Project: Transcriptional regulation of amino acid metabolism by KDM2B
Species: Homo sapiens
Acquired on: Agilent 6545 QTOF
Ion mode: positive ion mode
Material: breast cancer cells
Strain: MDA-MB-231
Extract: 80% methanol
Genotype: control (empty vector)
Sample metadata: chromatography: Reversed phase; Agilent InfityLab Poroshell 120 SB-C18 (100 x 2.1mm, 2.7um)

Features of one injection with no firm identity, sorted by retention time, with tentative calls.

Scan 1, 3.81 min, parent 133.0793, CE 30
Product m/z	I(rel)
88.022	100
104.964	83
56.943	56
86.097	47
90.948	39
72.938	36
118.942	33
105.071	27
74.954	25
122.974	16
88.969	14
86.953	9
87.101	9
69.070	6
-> Ion formula probably C5H13N2S+. Much of the strong signal is not assigned to this ion.

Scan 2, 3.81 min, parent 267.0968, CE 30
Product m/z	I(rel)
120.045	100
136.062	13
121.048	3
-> Likely Aminobenzoyl-glutamate, Nc1ccc(C(=O)NC(CCC(=O)O)C(=O)O)cc1 (C12H14N2O5, [M+H]+). Class: Carboxylic acids and derivatives. Estimated probability 0.80.
Ranked candidates for C12H14N2O5 [M+H]+: Aminobenzoyl-glutamate, Nc1ccc(C(=O)NC(CCC(=O)O)C(=O)O)cc1 0.80 | other 0.20
Peak assignments: 120.045: C7H6NO+ from *C(=O)c1ccc(N)cc1

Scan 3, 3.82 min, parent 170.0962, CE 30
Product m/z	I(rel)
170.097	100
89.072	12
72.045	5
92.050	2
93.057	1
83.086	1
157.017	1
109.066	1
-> Ion formula C12H12N+; adduct and structure open.

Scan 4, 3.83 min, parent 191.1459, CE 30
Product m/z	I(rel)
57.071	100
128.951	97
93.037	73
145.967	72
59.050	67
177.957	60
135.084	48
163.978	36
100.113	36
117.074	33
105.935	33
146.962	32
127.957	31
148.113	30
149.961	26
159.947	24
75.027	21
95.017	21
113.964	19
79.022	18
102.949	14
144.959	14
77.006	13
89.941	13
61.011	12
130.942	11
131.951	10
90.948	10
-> Losses from the precursor: C4H8 to 135.084. No formula scored well. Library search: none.

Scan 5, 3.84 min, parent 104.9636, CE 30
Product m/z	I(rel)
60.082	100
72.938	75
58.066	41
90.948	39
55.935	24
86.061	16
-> Likely iron adduct ion: FeCH5O2+. Estimated probability 0.97.

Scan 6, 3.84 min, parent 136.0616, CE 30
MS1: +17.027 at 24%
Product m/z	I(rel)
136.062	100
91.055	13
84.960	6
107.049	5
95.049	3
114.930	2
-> Ion formula probably C5H6N5+.

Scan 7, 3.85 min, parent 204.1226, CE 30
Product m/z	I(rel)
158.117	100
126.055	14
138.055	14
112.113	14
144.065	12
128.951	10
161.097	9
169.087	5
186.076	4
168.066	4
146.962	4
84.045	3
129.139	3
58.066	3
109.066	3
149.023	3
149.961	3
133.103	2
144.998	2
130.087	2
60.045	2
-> Ion formula C9H18NO4+; adduct and structure open. A better scan would help confirm this.

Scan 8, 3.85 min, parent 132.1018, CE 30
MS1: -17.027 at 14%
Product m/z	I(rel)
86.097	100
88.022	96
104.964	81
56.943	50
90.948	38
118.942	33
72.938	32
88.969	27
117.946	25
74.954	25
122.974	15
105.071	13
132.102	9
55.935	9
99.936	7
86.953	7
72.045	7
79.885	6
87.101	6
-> Ion formula C6H14NO2+; adduct and structure open. Much of the strong signal is not assigned to this ion.

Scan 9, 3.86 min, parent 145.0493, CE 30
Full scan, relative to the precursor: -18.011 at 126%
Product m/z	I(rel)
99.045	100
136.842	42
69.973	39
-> Ion formula C6H9O4+; adduct and structure open. A better scan would help confirm this. Estimated probability 0.98.
Peak assignments: 99.045: C5H7O2+ loss of CH2O2

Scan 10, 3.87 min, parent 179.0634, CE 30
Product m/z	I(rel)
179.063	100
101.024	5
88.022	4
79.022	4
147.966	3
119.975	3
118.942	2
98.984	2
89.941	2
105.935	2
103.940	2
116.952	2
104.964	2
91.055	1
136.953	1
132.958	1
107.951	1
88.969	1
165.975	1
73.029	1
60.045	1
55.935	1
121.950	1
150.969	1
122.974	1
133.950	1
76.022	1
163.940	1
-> Reads as inorganic or metal-containing ion. Estimated probability 0.80.

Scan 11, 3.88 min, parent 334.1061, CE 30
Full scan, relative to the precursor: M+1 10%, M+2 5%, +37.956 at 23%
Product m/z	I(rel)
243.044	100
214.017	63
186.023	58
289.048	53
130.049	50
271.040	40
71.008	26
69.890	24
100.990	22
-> Losses from the precursor: C3H9NO2 to 243.044. Tentative formulas, best first: C12H20N3O6S+ (score 0.24, explains 52%). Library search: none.

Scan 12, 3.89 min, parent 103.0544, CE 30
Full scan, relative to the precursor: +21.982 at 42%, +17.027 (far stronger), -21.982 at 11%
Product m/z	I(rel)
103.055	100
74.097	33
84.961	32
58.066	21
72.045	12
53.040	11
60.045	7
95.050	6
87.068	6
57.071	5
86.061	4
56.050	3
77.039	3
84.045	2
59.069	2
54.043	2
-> Ion formula C8H7+; adduct and structure open. Possibly formed in the source.

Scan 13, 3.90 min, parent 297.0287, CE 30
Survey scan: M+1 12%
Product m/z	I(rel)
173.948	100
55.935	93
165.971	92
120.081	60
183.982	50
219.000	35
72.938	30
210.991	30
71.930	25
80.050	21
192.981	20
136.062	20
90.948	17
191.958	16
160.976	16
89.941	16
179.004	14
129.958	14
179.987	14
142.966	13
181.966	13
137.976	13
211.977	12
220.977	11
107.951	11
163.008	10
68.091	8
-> Reads as inorganic or metal-containing ion. Estimated probability 0.80.

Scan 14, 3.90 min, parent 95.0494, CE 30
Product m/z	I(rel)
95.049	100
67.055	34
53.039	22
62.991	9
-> [M+H]+ of C6H6O; best candidate, uncertain: Phenol, Oc1ccccc1. Estimated probability 0.51.
Ranked candidates for C6H6O [M+H]+: Phenol, Oc1ccccc1 0.51 | bicyclo[2.2.0]hex-5-en-2-one, O=C1CC2C=CC12 0.07 | hex-3-en-5-yn-2-one, C#CC=CC(C)=O 0.03 | other 0.39
Peak assignments: 95.049: precursor | 67.055: C5H7+ loss of CO | 53.039: C4H5+ loss of C2H2O

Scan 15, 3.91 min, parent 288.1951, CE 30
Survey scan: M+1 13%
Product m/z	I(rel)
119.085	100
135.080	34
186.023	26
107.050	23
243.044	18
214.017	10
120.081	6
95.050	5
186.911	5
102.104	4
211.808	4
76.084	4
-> Ion formula probably C18H26NO2+. Estimated probability 0.84.
Peak assignments: 135.080: C9H11O+ loss of C9H15NO | 119.085: C9H11+ loss of C9H15NO2 | 107.050: C7H7O+ loss of C11H19NO | 95.050: C6H7O+ loss of C12H19NO
